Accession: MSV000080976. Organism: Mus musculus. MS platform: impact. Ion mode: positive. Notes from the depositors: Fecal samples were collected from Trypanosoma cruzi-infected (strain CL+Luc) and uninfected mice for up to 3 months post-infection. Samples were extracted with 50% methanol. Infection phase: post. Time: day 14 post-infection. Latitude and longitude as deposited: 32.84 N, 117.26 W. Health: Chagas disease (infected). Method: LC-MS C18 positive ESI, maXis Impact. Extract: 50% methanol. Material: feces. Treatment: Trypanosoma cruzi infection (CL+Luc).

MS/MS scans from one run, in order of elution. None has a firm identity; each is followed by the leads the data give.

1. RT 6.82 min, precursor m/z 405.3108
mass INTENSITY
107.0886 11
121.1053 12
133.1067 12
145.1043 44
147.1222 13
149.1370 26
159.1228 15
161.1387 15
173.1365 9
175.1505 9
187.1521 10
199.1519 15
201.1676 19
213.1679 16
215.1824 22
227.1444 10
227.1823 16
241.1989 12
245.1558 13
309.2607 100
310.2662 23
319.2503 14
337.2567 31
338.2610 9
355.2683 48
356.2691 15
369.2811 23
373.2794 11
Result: Ion formula probably C27H42NaO+. Another ion of the same compound would help confirm this. Much of the strong signal is not assigned to this ion.

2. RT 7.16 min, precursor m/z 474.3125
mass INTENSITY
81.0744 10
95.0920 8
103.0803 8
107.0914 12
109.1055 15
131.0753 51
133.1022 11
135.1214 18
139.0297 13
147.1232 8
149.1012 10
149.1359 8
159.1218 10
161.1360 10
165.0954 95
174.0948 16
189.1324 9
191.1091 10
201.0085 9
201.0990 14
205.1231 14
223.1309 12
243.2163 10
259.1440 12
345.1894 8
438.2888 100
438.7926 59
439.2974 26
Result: Precursor loses 2 H2O to 438.2888. Low-mass fragments fit 133.1022 C10H13+.

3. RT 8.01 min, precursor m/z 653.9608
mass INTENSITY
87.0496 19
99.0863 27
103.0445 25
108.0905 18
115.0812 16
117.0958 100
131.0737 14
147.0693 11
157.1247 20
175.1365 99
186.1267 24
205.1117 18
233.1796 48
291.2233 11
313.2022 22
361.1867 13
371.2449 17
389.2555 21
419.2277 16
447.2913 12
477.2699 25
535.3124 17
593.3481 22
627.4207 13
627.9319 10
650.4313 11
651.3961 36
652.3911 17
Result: No confident match or formula.

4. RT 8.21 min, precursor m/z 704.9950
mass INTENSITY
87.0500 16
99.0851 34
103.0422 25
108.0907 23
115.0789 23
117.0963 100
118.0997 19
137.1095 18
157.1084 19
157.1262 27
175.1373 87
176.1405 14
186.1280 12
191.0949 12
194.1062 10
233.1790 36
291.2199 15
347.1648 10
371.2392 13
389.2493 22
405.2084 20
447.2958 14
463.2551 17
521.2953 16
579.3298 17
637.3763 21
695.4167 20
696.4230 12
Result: Low-mass fragments fit 137.1095 C8H13N2+.

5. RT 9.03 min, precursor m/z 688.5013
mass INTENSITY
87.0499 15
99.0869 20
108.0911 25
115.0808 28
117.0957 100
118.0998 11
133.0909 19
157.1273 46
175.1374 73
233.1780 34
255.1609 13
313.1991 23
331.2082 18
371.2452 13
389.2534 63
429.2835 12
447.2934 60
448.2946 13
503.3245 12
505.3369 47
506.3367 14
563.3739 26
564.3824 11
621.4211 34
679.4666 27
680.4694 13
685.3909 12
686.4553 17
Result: Ion formula probably C37H70NO10+. The call may need more than this one scan.

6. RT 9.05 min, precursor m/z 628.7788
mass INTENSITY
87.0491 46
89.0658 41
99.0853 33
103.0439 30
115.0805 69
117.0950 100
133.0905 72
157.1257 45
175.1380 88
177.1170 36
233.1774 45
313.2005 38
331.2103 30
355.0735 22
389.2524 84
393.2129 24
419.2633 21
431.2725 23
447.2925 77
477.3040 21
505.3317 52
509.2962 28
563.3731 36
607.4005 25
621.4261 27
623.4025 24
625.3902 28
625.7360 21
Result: Likely siloxane background ion. This scan alone may not settle the call. (p = 0.93)

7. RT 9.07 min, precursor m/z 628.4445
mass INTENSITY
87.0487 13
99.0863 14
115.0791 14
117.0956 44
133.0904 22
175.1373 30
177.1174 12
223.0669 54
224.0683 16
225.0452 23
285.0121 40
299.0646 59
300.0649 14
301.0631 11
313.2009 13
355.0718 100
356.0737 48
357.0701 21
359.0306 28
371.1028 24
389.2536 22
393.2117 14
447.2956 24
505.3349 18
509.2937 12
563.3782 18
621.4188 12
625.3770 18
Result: Likely siloxane background ion. (p = 0.95)

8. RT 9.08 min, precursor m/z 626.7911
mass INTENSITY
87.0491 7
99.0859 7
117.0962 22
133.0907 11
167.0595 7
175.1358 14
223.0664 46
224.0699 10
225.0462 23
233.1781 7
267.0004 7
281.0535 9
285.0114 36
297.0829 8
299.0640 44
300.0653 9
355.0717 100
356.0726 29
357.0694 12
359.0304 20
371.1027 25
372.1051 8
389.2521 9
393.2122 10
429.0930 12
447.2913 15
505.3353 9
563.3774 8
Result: Likely siloxane background ion. (p = 0.95)

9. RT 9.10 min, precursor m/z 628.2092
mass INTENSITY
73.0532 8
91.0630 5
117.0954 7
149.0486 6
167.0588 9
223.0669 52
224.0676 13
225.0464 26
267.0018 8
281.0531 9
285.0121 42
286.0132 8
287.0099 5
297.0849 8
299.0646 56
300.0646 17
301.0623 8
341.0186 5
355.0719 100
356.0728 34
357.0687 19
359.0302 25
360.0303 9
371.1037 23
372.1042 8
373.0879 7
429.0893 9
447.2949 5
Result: Likely siloxane background ion. (p = 0.95)

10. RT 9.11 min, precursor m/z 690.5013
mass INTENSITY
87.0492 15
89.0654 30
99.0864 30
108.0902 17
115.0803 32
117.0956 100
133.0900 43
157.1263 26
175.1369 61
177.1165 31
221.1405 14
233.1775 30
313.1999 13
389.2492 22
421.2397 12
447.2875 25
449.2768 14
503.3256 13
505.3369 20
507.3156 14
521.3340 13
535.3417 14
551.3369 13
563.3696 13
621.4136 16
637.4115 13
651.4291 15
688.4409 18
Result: Ion formula probably C33H72NO13+. The call may need more than this one scan. Much of the strong signal is not assigned to this ion.

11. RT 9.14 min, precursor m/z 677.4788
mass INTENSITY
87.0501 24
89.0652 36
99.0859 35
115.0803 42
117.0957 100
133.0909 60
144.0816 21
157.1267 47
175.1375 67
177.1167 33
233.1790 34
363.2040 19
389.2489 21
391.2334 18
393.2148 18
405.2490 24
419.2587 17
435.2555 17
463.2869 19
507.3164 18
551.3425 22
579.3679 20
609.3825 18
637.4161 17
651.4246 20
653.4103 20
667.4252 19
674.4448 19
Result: Low-mass fragments fit 144.0816 C10H10N+.

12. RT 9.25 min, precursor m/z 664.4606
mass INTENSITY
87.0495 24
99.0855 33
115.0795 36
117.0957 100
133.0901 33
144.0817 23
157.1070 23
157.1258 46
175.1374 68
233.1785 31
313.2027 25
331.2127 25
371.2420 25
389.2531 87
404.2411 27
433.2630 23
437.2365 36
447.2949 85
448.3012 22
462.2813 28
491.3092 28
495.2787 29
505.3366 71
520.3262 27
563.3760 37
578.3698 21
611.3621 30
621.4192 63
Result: Low-mass fragments fit 144.0817 C10H10N+.

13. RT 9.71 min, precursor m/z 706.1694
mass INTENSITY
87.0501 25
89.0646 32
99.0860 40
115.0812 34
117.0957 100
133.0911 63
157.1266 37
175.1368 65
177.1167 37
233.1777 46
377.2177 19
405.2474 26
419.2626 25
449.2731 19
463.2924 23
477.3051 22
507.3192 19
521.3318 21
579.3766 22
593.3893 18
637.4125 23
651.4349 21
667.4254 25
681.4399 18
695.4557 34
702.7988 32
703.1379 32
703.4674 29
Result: Candidate ion formulas, none certain: C33H38BrFNO10+, score 1.00.

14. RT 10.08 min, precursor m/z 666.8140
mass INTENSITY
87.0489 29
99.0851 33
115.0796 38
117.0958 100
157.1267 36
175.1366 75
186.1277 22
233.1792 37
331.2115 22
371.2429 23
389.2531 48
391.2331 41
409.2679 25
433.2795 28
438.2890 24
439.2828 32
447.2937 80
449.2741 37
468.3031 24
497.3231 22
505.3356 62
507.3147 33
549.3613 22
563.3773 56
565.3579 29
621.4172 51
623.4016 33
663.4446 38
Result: Likely inorganic or metal-containing ion. This scan alone may not settle the call. (p = 0.63)

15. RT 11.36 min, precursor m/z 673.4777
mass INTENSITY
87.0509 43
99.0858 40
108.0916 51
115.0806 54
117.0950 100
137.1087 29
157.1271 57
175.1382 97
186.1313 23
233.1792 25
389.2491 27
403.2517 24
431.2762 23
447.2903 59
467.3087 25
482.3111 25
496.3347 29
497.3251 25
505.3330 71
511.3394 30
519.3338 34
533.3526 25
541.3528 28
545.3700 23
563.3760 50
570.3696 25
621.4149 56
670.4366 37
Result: Low-mass fragments fit 137.1087 C8H13N2+.

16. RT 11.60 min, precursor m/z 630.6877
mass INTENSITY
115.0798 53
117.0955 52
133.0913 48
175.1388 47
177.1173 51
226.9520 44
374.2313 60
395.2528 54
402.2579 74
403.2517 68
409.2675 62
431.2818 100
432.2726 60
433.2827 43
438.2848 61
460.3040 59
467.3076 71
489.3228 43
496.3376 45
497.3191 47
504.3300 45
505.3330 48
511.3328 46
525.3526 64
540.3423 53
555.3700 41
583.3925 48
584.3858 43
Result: Likely inorganic or metal-containing ion. This scan alone may not settle the call. (p = 0.76)

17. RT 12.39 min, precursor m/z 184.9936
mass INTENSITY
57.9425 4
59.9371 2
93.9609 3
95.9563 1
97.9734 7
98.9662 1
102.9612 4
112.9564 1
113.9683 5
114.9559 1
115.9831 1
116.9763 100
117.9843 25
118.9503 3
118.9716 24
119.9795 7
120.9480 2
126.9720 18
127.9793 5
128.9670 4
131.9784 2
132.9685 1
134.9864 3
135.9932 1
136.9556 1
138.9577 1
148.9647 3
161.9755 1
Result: Likely inorganic or metal-containing ion. (p = 0.80)

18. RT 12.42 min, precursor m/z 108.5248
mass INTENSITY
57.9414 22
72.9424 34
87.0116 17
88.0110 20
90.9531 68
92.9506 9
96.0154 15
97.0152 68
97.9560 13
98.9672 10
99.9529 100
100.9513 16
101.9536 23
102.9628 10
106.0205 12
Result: Likely inorganic or metal-containing ion. (p = 0.80)

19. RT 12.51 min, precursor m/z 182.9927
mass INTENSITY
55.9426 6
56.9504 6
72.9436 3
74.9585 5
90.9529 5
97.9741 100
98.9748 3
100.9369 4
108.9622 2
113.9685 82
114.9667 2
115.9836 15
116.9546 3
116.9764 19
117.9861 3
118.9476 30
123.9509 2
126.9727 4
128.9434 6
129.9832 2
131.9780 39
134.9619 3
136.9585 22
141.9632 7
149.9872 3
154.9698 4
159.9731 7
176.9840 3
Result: Likely inorganic or metal-containing ion. (p = 0.80)
